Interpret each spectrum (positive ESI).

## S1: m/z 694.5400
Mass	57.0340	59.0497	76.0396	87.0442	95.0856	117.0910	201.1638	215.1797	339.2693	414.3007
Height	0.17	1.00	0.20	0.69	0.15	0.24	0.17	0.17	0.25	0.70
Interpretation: Fragments with one fitting formula: 95.0856 C7H11+, 87.0442 C4H7O2+, 76.0396 C2H6NO2+, 59.0497 C3H7O+, 57.0340 C3H5O+. Candidate ion formulas, none certain: C37H77NO8P+ (score 0.46, explains 100%); C44H72NO5+ (score 0.41, explains 96%). Retention 392 s.

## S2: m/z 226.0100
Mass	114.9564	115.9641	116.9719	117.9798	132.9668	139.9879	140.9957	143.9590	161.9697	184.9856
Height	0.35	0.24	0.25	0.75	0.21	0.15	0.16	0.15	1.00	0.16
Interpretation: Reads as inorganic or metal-containing ion. Confidence 0.80. Retention 392 s.

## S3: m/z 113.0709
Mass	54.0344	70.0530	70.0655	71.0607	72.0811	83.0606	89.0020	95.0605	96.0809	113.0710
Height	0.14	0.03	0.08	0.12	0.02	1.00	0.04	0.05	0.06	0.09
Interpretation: Ion C5H9N2O+, likely [M+H]+ of C5H8N2O; structure open. Confidence 0.77. Retention 392 s.
Annotated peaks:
  54.0344 C3H4N+
  70.0655 C4H8N+
  71.0607 C3H7N2+
  83.0606 C4H7N2+
  95.0605 C5H7N2+
  113.0710 C5H9N2O+ (precursor)

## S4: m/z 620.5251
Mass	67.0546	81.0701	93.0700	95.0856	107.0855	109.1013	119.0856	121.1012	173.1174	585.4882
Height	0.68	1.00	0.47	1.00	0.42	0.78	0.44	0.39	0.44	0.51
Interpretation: Ion formula probably C38H70NO5+. Confidence 0.53. Retention 394 s.
Annotated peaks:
  67.0546 C5H7+
  81.0701 C6H9+
  93.0700 C7H9+
  95.0856 C7H11+
  107.0855 C8H11+
  109.1013 C8H13+
  119.0856 C9H11+
  173.1174 C9H17O3+
  585.4882 C38H65O4+

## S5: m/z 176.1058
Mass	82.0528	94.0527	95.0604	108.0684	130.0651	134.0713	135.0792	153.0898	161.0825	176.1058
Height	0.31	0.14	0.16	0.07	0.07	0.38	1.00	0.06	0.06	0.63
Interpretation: Ion formula probably C9H15NNaO+. Another ion of the same compound would help confirm this. Confidence 0.79. Retention 394 s.
Annotated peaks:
  135.0792 C7H12NaO+
  176.1058 C9H15NNaO+ (precursor)

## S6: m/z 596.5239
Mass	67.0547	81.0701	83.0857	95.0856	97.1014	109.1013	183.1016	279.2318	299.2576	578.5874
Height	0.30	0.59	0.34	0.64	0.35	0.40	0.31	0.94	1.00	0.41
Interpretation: Ion formula probably C36H70NO5+. Confidence 0.74. Retention 396 s.
Annotated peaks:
  67.0547 C5H7+
  81.0701 C6H9+
  83.0857 C6H11+
  95.0856 C7H11+
  97.1014 C7H13+
  109.1013 C8H13+
  183.1016 C10H15O3+
  279.2318 C18H31O2+
  299.2576 C18H35O3+

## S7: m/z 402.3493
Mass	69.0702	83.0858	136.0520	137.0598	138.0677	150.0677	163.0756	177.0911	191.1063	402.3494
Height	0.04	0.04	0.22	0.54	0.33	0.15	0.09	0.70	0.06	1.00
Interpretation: Fragments with one fitting formula: 83.0858 C6H11+, 69.0702 C5H9+. Candidate ion formulas, none certain: C23H49NO2P+ (score 0.11, explains 97%). Retention 396 s.

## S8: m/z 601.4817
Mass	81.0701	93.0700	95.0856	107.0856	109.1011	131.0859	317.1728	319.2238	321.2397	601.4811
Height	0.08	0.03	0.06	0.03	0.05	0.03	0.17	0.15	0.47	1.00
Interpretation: Fragments with one fitting formula: 131.0859 C10H11+, 109.1011 C8H13+, 107.0856 C8H11+, 95.0856 C7H11+, 93.0700 C7H9+, 81.0701 C6H9+. Retention 397 s.

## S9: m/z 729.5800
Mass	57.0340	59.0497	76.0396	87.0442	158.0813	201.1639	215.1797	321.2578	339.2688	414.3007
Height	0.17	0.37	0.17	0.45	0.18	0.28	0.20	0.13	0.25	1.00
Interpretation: Ion C44H77N2O6+, likely [M+NH4]+ of C44H73NO6; structure open. Likely class: Steroids and steroid derivatives. Confidence 0.76. Retention 398 s.
Structure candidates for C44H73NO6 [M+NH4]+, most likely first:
  CCCCCC=CCC=CCCCCCCCC(=O)OC1CCC2(C)C(CCC3C2CC(O)C2(C)C(C(C)CCC(=O)NCC(=O)O)CCC32)C1 (21%)
  CCCCCC=CCC=CCCCCCCCC(=O)OC1CCC2(C)C(C1)CC(O)C1C2CCC2(C)C(C(C)CCC(=O)NCC(=O)O)CCC12 (in silico) (6%)
  none of these (73%)
Annotated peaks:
  57.0340 C3H5O+
  59.0497 C3H7O+
  76.0396 C2H6NO2+
  87.0442 C4H7O2+
  158.0813 C7H12NO3+
  201.1639 C15H21+
  215.1797 C16H23+
  321.2578 C24H33+
  339.2688 C24H35O+
  414.3007 C26H40NO3+

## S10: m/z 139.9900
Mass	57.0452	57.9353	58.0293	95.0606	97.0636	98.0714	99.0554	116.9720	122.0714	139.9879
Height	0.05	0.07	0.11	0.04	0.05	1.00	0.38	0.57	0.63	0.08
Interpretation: No annotation. Retention 399 s.

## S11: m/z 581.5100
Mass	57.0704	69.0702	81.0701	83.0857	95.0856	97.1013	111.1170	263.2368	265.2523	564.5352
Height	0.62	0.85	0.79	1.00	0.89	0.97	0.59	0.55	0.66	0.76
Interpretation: Ion formula probably C36H69O5+. Confidence 0.68. Retention 399 s.
Annotated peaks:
  57.0704 C4H9+
  69.0702 C5H9+
  81.0701 C6H9+
  83.0857 C6H11+
  95.0856 C7H11+
  97.1013 C7H13+
  111.1170 C8H15+
  263.2368 C18H31O+
  265.2523 C18H33O+

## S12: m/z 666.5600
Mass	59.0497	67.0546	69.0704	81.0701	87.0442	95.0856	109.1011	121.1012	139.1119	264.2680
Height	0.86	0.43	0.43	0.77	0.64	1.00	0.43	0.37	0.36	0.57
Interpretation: Fragments with one fitting formula: 109.1011 C8H13+, 95.0856 C7H11+, 87.0442 C4H7O2+, 81.0701 C6H9+, 69.0704 C5H9+, 67.0546 C5H7+, 59.0497 C3H7O+. Candidate ion formulas, none certain: C40H77NO4P+ (score 0.08, explains 100%). Retention 401 s.

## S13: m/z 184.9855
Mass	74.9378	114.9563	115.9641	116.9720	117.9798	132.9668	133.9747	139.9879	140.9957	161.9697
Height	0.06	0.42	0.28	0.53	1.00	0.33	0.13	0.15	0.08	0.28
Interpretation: Reads as inorganic or metal-containing ion. Confidence 0.80. Retention 402 s.

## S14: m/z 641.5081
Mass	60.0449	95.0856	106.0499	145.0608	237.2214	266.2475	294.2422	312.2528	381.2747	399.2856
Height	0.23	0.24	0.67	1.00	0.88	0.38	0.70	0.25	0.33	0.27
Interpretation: Ion C36H69N2O7+, likely [M+H]+ of C36H68N2O7; structure open. Likely class: Carboxylic acids and derivatives. Confidence 0.98. Retention 402 s.
Structure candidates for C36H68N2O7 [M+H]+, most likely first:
  CC(C)CCCCCCCCCCCC(=O)OC(CCCCCCCCCCC(C)C)CC(=O)NCC(=O)NC(CO)C(=O)O (10%)
  Topostin D (D640), CCCCCCCCCCCCCC(CC(=O)NCC(=O)NC(CO)C(=O)O)OC(=O)CCCCCCCCCCCC(C)C (8%)
  none of these (82%)
Annotated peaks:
  60.0449 C2H6NO+
  95.0856 C7H11+
  106.0499 C3H8NO3+
  145.0608 C5H9N2O3+
  237.2214 C16H29O+
  266.2475 C17H32NO+
  294.2422 C18H32NO2+
  312.2528 C18H34NO3+
  381.2747 C21H37N2O4+
  399.2856 C21H39N2O5+

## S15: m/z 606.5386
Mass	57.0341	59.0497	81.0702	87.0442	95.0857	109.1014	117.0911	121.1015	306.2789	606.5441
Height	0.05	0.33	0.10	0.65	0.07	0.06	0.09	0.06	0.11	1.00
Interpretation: Fragments with one fitting formula: 109.1014 C8H13+, 95.0857 C7H11+, 87.0442 C4H7O2+, 81.0702 C6H9+, 59.0497 C3H7O+, 57.0341 C3H5O+. Retention 404 s.

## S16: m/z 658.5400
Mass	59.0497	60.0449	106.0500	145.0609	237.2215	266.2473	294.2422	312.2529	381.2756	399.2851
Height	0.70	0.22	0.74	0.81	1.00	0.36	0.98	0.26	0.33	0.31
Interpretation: Tentatively CCCCCCCCCCCCCCCCCCC(=O)OC(CCCCC)CCCCCC(=O)NCC(=O)NC(CO)C(=O)O or a related isomer (C36H68N2O7, [M+NH4]+). Likely class: Carboxylic acids and derivatives. Confidence 0.52. Retention 405 s.
Annotated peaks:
  59.0497 C3H7O+
  60.0449 C2H6NO+
  106.0500 C3H8NO3+
  145.0609 C5H9N2O3+
  237.2215 C16H29O+
  266.2473 C17H32NO+
  294.2422 C18H32NO2+
  312.2529 C18H34NO3+
  399.2851 C21H39N2O5+

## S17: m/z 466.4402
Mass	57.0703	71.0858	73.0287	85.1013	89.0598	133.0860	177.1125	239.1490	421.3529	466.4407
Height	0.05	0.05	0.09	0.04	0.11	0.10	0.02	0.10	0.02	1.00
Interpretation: Fragments with one fitting formula: 89.0598 C4H9O2+, 85.1013 C6H13+, 73.0287 C3H5O2+, 71.0858 C5H11+, 57.0703 C4H9+. Retention 406 s.

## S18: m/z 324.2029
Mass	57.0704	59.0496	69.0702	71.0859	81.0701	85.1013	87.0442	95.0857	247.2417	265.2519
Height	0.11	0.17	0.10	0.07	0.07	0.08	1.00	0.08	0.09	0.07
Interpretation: Ion formula probably C14H30NO7+. A better scan would help confirm this. Confidence 0.76. Retention 407 s.
Annotated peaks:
  57.0704 C4H9+
  59.0496 C3H7O+
  69.0702 C5H9+
  71.0859 C5H11+
  81.0701 C6H9+
  85.1013 C6H13+
  87.0442 C4H7O2+
  95.0857 C7H11+

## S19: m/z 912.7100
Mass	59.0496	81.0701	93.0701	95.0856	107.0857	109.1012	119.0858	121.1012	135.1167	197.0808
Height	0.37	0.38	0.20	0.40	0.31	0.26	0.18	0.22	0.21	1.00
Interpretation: Ion C59H94NO6+, likely [M+NH4]+ of C59H90O6; structure open. Confidence 0.77. Retention 407 s.
Annotated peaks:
  59.0496 C3H7O+
  81.0701 C6H9+
  93.0701 C7H9+
  95.0856 C7H11+
  107.0857 C8H11+
  109.1012 C8H13+
  119.0858 C9H11+
  197.0808 C10H13O4+

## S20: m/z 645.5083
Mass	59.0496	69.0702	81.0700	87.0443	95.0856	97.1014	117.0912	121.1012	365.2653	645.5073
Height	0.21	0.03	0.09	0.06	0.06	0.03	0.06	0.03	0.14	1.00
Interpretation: Ion formula probably C40H69O6+. Confidence 0.55. Retention 408 s.
Annotated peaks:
  59.0496 C3H7O+
  69.0702 C5H9+
  81.0700 C6H9+
  87.0443 C4H7O2+
  95.0856 C7H11+
  97.1014 C7H13+
  117.0912 C6H13O2+
  645.5073 C40H69O6+ (precursor)

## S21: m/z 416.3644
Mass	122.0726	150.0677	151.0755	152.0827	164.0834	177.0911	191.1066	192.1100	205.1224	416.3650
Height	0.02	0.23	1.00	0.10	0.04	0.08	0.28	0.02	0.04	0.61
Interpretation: Candidate ion formulas, none certain: C24H51NO2P+ (score 0.14, explains 94%). Retention 409 s.

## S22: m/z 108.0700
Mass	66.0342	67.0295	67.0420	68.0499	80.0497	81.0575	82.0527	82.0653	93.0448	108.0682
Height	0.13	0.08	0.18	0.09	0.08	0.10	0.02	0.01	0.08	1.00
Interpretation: Fragments with one fitting formula: 93.0448 C5H5N2+, 80.0497 C5H6N+, 68.0499 C4H6N+, 67.0295 C3H3N2+, 66.0342 C4H4N+. Retention 411 s.

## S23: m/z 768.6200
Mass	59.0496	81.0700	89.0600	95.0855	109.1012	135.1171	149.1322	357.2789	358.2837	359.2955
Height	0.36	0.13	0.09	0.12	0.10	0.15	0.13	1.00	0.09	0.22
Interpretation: Tentatively CC(CCC(=O)O)C1CCC2C3CCC4CC(OC(=O)CCC(C)C5CCC6C7C(O)CC8CC(O)CCC8(C)C7CCC56C)CCC4(C)C3CCC12C or a related isomer (C48H78O6, [M+NH4]+). Likely class: Steroids and steroid derivatives. Confidence 0.52. Retention 412 s.
Structure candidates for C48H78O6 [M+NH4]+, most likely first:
  CC(CCC(=O)O)C1CCC2C3CCC4CC(OC(=O)CCC(C)C5CCC6C7C(O)CC8CC(O)CCC8(C)C7CCC56C)CCC4(C)C3CCC12C (6%)
  CC(CCC(=O)O)C1CCC2C3CCC4CC(OC(=O)CCC(C)C5CCC6C7CC(O)C8CC(O)CCC8(C)C7CCC56C)CCC4(C)C3CCC12C (5%)
  CC(CCC(=O)OC1CCC2(C)C(C1)CC(O)C1C2CCC2(C)C(C(C)CCC(=O)O)CCC12)C1CCC2C3C(O)CC4CCCCC4(C)C3CCC12C (4%)
  none of these (85%)
Annotated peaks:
  59.0496 C3H7O+
  81.0700 C6H9+
  95.0855 C7H11+
  109.1012 C8H13+
  149.1322 C11H17+
  357.2789 C24H37O2+
  359.2955 C24H39O2+

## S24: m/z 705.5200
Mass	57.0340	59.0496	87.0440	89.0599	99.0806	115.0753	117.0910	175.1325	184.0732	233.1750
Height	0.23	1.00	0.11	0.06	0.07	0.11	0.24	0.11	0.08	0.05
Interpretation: Fragments with one fitting formula: 89.0599 C4H9O2+, 87.0440 C4H7O2+, 59.0496 C3H7O+, 57.0340 C3H5O+. Candidate ion formulas, none certain: C42H74O6P+ (score 0.30, explains 95%). Retention 413 s.

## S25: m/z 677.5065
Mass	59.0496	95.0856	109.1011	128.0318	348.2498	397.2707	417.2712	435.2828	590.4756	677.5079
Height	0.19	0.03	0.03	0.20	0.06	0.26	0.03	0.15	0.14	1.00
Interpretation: Ion C37H70N2NaO7+, likely [M+Na]+ of C37H70N2O7; structure open. A better scan would help confirm this. Confidence 0.74. Retention 413 s.
Structure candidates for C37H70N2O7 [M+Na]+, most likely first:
  CC(C)CCCCCCCCCCCC(=O)OC(CCCCCCCCCCCC(C)C)CC(=O)NCC(=O)NC(CO)C(=O)O (24%)
  NAGlySer 15:0/17:0, CCCCCCCCCCCCCCC(=O)OC(CCCCCCCC)CCCCCCCC(=O)NCC(=O)NC(CO)C(=O)O (6%)
  CCCC(C)CCCCCCCCCC(CC(=O)NCC(=O)NC(CO)C(=O)O)OC(=O)CCCCCCCCCCCC(C)C (3%)
  none of these (67%)
Annotated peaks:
  59.0496 C3H7O+
  95.0856 C7H11+
  109.1011 C8H13+
  128.0318 C3H7NNaO3+
  348.2498 C19H35NNaO3+
  397.2707 C21H37N2O5+
  417.2712 C22H38N2NaO4+
  435.2828 C22H40N2NaO5+
  677.5079 C37H70N2NaO7+ (precursor)

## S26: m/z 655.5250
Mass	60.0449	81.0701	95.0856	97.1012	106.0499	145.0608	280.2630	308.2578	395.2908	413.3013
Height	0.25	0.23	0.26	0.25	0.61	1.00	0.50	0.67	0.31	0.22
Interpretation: Ion C37H71N2O7+, likely [M+H]+ of C37H70N2O7; structure open. Confidence 1.00. Retention 413 s.
Structure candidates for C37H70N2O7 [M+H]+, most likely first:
  CC(C)CCCCCCCCCCCC(=O)OC(CCCCCCCCCCCC(C)C)CC(=O)NCC(=O)NC(CO)C(=O)O (30%)
  NAGlySer 15:0/17:0, CCCCCCCCCCCCCCC(=O)OC(CCCCCCCC)CCCCCCCC(=O)NCC(=O)NC(CO)C(=O)O (3%)
  none of these (67%)
Annotated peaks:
  60.0449 C2H6NO+
  81.0701 C6H9+
  95.0856 C7H11+
  97.1012 C7H13+
  106.0499 C3H8NO3+
  145.0608 C5H9N2O3+
  280.2630 C18H34NO+
  308.2578 C19H34NO2+
  395.2908 C22H39N2O4+
  413.3013 C22H41N2O5+

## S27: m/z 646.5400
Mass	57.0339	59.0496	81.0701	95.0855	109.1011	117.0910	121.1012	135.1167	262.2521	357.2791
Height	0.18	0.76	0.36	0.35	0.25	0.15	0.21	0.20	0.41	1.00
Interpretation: Ion formula probably C40H72NO5+. Confidence 0.63. Retention 413 s.
Annotated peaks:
  57.0339 C3H5O+
  59.0496 C3H7O+
  81.0701 C6H9+
  95.0855 C7H11+
  109.1011 C8H13+
  117.0910 C6H13O2+
  262.2521 C18H32N+
  357.2791 C24H37O2+

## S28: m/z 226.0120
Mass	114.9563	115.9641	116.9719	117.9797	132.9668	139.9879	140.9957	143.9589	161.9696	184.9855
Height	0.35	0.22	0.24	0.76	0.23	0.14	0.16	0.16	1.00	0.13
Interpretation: Reads as inorganic or metal-containing ion. Confidence 0.80. Retention 414 s.

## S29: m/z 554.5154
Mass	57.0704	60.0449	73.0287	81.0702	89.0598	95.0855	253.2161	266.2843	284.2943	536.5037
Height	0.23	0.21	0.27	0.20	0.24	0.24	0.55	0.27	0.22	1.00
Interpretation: Ion formula probably C34H68NO4+. A better scan would help confirm this. Confidence 0.77. Retention 414 s.
Annotated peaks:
  57.0704 C4H9+
  60.0449 C2H6NO+
  73.0287 C3H5O2+
  81.0702 C6H9+
  95.0855 C7H11+
  253.2161 C16H29O2+
  266.2843 C18H36N+
  284.2943 C18H38NO+
  536.5037 C34H66NO3+

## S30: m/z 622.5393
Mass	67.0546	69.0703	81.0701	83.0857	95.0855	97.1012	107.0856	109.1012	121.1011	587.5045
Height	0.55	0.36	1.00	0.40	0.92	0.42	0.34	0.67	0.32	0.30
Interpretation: Ion formula probably C38H72NO5+. Retention 415 s.
Annotated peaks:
  67.0546 C5H7+
  69.0703 C5H9+
  81.0701 C6H9+
  83.0857 C6H11+
  95.0855 C7H11+
  97.1012 C7H13+
  107.0856 C8H11+
  109.1012 C8H13+
  587.5045 C38H67O4+

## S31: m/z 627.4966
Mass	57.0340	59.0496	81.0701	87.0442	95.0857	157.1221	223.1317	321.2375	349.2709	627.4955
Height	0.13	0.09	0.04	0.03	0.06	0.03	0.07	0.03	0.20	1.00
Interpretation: Ion formula probably C38H68NaO5+. Retention 416 s.
Annotated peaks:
  57.0340 C3H5O+
  59.0496 C3H7O+
  81.0701 C6H9+
  87.0442 C4H7O2+
  95.0857 C7H11+
  157.1221 C9H17O2+
  349.2709 C20H38NaO3+
  627.4955 C38H68NaO5+ (precursor)

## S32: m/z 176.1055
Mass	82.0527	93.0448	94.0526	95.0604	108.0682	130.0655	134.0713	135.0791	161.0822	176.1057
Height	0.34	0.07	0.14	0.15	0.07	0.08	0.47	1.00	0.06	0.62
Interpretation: Ion formula probably C9H15NNaO+. Another ion of the same compound would help confirm this. Confidence 0.88. Retention 416 s.
Annotated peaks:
  135.0791 C7H12NaO+
  176.1057 C9H15NNaO+ (precursor)

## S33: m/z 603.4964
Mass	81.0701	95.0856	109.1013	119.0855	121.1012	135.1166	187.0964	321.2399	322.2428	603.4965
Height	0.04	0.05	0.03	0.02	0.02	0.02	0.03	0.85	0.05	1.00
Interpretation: Ion C36H68NaO5+, likely [M+Na]+ of C36H68O5; structure open. Confidence 0.90. Retention 418 s.
Structure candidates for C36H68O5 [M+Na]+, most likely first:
  [(Z,12R)-12-hydroxyoctadec-9-enoyl] 12-hydroxyoctadecanoate, CCCCCCC(O)CC=CCCCCCCCC(=O)OC(=O)CCCCCCCCCCC(O)CCCCCC (7%)
  12-[(Z,12R)-12-hydroxyoctadec-9-enoyl]oxyoctadecanoic acid, CCCCCCC(O)CC=CCCCCCCCC(=O)OC(CCCCCC)CCCCCCCCCCC(=O)O (6%)
  none of these (87%)
Annotated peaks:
  81.0701 C6H9+
  95.0856 C7H11+
  321.2399 C18H34NaO3+
  603.4965 C36H68NaO5+ (precursor)

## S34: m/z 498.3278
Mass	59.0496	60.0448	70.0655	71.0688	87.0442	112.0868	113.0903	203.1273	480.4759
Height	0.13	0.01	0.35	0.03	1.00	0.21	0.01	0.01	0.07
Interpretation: Ion formula probably C23H48NO10+. A better scan would help confirm this. Confidence 0.81. Retention 418 s.
Annotated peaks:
  59.0496 C3H7O+
  87.0442 C4H7O2+

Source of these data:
Source: Homo sapiens
Mass spectrometer: Q Exactive
Run details: material: feces; clinical group: healthy; extract: ethanol-water (9:1); method: C18 positive ESI, Q Exactive
Dataset: Amerindians UrbanizationGradient
